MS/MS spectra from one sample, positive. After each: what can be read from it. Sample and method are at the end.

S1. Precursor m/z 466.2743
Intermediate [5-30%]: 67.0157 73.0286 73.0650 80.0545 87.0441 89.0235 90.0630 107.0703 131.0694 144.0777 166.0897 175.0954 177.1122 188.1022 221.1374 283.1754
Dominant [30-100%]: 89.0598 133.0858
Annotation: By mass alone: 133.0858 C6H13O3+, 107.0703 C4H11O3+, 89.0598 C4H9O2+, 89.0235 C3H5O3+, 87.0441 C4H7O2+, 73.0650 C4H9O+, 73.0286 C3H5O2+. Possible markers: 133.0858 (polyethylene glycol unit), 89.0598 (polyethylene glycol unit). No formula scored well. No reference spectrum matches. RT = 4.0 min

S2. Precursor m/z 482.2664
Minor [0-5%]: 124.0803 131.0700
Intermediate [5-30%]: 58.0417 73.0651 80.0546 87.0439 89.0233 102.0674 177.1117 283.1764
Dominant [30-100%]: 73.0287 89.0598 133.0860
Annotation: By mass alone: 133.0860 C6H13O3+, 89.0598 C4H9O2+, 89.0233 C3H5O3+, 87.0439 C4H7O2+, 73.0651 C4H9O+, 73.0287 C3H5O2+. Possible markers: 133.0860 (polyethylene glycol unit), 89.0598 (polyethylene glycol unit). No formula scored well. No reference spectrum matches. RT = 4.0 min

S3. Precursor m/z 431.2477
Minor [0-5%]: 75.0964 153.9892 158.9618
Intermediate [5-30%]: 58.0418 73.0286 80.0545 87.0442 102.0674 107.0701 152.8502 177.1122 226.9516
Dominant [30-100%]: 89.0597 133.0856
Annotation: By mass alone: 133.0856 C6H13O3+, 107.0701 C4H11O3+, 89.0597 C4H9O2+, 87.0442 C4H7O2+, 73.0286 C3H5O2+. Possible markers: 133.0856 (polyethylene glycol unit), 89.0597 (polyethylene glycol unit). Formula candidates: C18H39O11+ (score 0.19, explains 76%). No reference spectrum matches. RT = 3.9 min

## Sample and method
Source given for the study: environmental samples
Mass spectrometer: Q Exactive
Method: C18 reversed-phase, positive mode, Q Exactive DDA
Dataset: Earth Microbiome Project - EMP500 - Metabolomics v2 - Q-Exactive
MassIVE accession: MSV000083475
